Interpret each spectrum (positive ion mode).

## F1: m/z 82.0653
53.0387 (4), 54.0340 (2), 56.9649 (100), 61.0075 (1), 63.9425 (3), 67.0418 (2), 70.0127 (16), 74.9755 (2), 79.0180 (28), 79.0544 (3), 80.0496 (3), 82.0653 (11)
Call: Composition C5H8N+; not identified further. Some main peaks are unassigned, so the spectrum may be mixed. Collision energy 15.

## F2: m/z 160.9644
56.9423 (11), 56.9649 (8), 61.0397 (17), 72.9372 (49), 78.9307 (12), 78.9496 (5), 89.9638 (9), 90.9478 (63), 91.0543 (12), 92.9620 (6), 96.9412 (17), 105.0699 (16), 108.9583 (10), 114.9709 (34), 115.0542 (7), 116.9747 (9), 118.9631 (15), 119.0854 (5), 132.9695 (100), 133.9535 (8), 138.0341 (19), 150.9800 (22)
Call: Reads as inorganic or metal-containing ion. Collision energy 40.

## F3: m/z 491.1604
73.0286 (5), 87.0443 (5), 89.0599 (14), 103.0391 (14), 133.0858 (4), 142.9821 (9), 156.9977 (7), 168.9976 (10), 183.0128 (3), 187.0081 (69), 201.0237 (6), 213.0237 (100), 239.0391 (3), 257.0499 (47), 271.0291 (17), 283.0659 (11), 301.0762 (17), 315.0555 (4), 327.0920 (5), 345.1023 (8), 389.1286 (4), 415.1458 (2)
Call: Fragments with one fitting formula: 103.0391 C4H7O3+, 89.0599 C4H9O2+. Formula: undetermined. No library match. Collision energy 40.

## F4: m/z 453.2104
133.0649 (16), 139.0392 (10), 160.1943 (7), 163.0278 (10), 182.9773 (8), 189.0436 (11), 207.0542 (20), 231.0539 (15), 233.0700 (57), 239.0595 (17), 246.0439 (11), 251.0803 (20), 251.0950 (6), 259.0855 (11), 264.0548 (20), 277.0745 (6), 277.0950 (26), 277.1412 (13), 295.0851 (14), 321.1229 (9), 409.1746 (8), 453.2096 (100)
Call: Fragments with one fitting formula: 139.0392 C7H7O3+. Formula: undetermined. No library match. Collision energy 40.

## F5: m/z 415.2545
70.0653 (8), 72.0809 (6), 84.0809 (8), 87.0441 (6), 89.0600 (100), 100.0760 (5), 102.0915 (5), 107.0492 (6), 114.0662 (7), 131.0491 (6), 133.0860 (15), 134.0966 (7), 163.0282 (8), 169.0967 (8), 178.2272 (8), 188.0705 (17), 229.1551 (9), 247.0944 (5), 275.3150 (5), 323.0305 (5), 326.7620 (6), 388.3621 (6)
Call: [M+H]+ of C18H38O10, probably Nonaethylene glycol, OCCOCCOCCOCCOCCOCCOCCOCCOCCO. A better scan would help confirm this. Collision energy 40.
Structure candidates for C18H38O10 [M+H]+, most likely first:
  Nonaethylene glycol, OCCOCCOCCOCCOCCOCCOCCOCCOCCO: 0.78
  other: 0.22
Assigned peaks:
  133.0860 C6H13O3+ (*CCOCCOCCO)
  131.0491 C9H7O+
  107.0492 C7H7O+
  89.0600 C4H9O2+ (*CCOCCO)
  87.0441 C4H7O2+

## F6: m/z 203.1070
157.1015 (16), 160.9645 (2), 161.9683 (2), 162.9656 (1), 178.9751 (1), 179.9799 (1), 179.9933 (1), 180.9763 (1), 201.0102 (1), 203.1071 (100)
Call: Composition C13H15O2+; not identified further. A better scan would help confirm this. Collision energy 10.
Assigned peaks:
  203.1071 precursor
  157.1015 C12H13+ (loss of CH2O2)

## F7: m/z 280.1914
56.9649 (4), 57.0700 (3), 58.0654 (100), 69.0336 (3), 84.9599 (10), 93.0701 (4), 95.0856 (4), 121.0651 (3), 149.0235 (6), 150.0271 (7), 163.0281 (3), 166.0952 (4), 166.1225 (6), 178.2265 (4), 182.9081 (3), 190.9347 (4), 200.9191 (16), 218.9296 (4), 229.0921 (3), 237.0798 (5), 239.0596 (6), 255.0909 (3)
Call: [M+H]+ of C16H25NO3; a weak lead is Axomadol, COc1cccc(C2(O)CC(O)CCC2CN(C)C)c1 or something close to it. Collision energy 40.
Structure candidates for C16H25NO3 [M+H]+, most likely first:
  Axomadol, COc1cccc(C2(O)CC(O)CCC2CN(C)C)c1: 0.42
  other: 0.58
Assigned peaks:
  166.1225 C10H16NO+
  149.0235 C8H5O3+
  58.0654 C3H8N+

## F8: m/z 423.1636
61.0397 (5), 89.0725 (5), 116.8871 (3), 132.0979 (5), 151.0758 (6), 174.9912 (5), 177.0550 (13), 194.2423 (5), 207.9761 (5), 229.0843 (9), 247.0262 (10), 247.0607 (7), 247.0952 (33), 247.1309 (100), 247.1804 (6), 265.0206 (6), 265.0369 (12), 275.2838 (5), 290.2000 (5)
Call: Losses from the precursor: C6H8O6 to 247.1309. Fragments with one fitting formula: 151.0758 C9H11O2+. Formula: undetermined. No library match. Collision energy 30.

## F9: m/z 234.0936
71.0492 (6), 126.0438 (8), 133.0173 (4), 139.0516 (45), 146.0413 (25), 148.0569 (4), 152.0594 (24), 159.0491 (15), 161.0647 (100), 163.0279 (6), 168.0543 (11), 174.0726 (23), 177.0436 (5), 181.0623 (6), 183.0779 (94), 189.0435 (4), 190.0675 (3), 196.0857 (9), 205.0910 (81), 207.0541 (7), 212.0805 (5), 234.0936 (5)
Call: Losses from the precursor: C2H4O2 to 174.0726. Fragments with one fitting formula: 71.0492 C4H7O+. Formula: undetermined. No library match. Collision energy 30.

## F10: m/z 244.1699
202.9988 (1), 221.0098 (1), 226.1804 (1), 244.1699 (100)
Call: Composition C16H22NO+; not identified further. A better scan would help confirm this. Collision energy 10.

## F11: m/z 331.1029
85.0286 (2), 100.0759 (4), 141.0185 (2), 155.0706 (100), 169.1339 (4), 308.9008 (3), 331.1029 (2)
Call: C14H19O9+; most likely C14H18O9 as [M+H]+. No structure assigned. Class: Organooxygen compounds. Collision energy 25.
Assigned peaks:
  331.1029 precursor
  155.0706 C8H11O3+

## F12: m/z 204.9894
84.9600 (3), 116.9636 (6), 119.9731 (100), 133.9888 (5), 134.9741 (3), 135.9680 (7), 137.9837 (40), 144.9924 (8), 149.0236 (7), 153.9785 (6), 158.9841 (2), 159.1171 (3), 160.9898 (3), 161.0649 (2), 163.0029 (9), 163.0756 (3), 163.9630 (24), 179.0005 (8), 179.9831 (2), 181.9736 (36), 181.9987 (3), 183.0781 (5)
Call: Reads as inorganic or metal-containing ion. Collision energy 20.

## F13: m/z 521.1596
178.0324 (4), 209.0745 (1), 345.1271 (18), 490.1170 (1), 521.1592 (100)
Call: C24H29N2O9S+; most likely C24H28N2O9S as [M+H]+. No structure assigned. Class: Benzothiazepines. A better scan would help confirm this. Collision energy 15.
Structure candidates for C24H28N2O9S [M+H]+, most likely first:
  CNCCN1C(=O)C(OC2OC(C(=O)O)C(O)C(O)C2O)C(c2ccc(O)cc2)Sc2ccccc21 (in silico): 0.16
  CNCCN1C(=O)C(O)C(c2ccc(OC3OC(C(=O)O)C(O)C(O)C3O)cc2)Sc2ccccc21 (in silico): 0.03
  other: 0.81
Assigned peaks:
  521.1592 precursor
  490.1170 C23H24NO9S+ (loss of CH5N)
  345.1271 C18H21N2O3S+
  178.0324 C9H8NOS+

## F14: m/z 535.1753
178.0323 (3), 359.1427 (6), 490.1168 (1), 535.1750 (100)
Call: C25H31N2O9S+; most likely C25H30N2O9S as [M+H]+. No structure assigned. Class: Benzothiazepines. A better scan would help confirm this. Collision energy 15.
Structure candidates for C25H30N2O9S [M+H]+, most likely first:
  CN(C)CCN1C(=O)C(OC2OC(C(=O)O)C(O)C(O)C2O)C(c2ccc(O)cc2)Sc2ccccc21 (in silico): 0.13
  other: 0.87
Assigned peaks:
  535.1750 precursor
  490.1168 C23H24NO9S+ (loss of C2H7N)
  359.1427 C19H23N2O3S+
  178.0323 C9H8NOS+

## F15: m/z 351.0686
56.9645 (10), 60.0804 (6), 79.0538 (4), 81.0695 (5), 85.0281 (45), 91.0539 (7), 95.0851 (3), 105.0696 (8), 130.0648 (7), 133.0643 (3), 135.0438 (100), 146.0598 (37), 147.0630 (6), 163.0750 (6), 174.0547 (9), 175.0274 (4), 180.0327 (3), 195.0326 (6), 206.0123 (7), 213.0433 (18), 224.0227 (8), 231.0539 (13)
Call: Fragments with one fitting formula: 146.0598 C9H8NO+, 105.0696 C8H9+, 91.0539 C7H7+, 85.0281 C4H5O2+, 60.0804 C3H10N+. Formula: undetermined. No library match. Collision energy 50.

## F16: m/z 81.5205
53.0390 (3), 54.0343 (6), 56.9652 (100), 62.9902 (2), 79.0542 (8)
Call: Formula: undetermined. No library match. Collision energy 15.

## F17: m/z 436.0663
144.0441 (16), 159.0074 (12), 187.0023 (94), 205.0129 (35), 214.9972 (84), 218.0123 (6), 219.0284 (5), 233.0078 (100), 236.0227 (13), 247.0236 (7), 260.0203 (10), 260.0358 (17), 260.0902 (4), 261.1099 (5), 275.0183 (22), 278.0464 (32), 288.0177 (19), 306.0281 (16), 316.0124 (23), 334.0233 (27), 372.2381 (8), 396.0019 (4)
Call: Tentative formulas, best first: C14H18N3O11S+, score 0.63. If right, neutral C14H17N3O11S, [M+H]+. Assuming C14H18N3O11S+: main product ions: 334.0233 C11H12NO9S+, 316.0124 C11H10NO8S+, 306.0281 C10H12NO8S+, 288.0177 C10H10NO7S+, 278.0464 C4H12N3O11+, 260.0358 C4H10N3O10+, 236.0227 C7H10NO6S+, 218.0123 C7H8NO5S+, 144.0441 C9H6NO+. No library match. Collision energy 25.

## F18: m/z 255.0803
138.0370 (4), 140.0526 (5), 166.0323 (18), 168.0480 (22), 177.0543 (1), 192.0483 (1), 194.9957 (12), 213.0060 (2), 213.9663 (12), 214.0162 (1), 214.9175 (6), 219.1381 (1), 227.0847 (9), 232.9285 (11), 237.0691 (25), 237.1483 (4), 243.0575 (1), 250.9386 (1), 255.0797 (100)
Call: Tentative composition C11H15N2O3S+. Collision energy 10.
Assigned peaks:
  255.0797 precursor
  237.0691 C11H13N2O2S+ (loss of H2O)
  227.0847 C10H15N2O2S+ (loss of CO)
  177.0543 C10H9O3+ (loss of CH6N2S)
  168.0480 C8H10NOS+ (loss of C3H5NO2)
  166.0323 C8H8NOS+ (loss of C3H7NO2)
  140.0526 C7H10NS+
  138.0370 C7H8NS+

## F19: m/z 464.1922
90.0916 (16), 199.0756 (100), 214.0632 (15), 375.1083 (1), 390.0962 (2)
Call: Fragments with one fitting formula: 90.0916 C4H12NO+. Tentative formulas, best first: C23H30NO9+, score 0.88. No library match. Collision energy 30.

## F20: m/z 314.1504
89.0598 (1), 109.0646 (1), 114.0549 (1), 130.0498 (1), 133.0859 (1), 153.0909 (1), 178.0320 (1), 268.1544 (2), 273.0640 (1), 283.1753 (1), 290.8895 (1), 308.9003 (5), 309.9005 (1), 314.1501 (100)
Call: Fragments with one fitting formula: 133.0859 C6H13O3+, 130.0498 C5H8NO3+, 114.0549 C5H8NO2+, 109.0646 C7H9O+, 89.0598 C4H9O2+. Formula: undetermined. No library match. Collision energy 20.

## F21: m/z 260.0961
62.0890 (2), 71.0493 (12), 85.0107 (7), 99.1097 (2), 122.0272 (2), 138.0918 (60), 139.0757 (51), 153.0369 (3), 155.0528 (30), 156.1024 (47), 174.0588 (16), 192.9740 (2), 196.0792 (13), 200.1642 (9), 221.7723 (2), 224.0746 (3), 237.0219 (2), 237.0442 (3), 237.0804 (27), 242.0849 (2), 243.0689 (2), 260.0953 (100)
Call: Losses from the precursor: CH2O2 + H2O to 196.0792. Tentative formulas, best first: C11H18NO4S+, score 0.58. Assuming C11H18NO4S+: fragments: 224.0746 C11H14NO2S+, 196.0792 C10H14NOS+, 174.0588 C7H12NO2S+, 156.1024 C8H14NO2+, 155.0528 C8H11OS+, 153.0369 C8H9OS+, 139.0757 C8H11O2+, 138.0918 C8H12NO+, 85.0107 C4H5S+, 71.0493 C4H7O+. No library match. Collision energy 20.

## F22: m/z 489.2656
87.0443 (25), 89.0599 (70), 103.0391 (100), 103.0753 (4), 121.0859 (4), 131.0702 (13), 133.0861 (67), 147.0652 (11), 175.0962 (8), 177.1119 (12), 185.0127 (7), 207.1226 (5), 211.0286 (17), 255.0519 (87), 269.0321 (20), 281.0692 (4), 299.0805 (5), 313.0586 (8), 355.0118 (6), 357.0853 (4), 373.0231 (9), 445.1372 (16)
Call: Fragments with one fitting formula: 147.0652 C6H11O4+, 133.0861 C6H13O3+, 131.0702 C6H11O3+, 103.0391 C4H7O3+, 89.0599 C4H9O2+, 87.0443 C4H7O2+. Formula: undetermined. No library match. Collision energy 30.

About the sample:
Organism listed for the study: Homo sapiens
Data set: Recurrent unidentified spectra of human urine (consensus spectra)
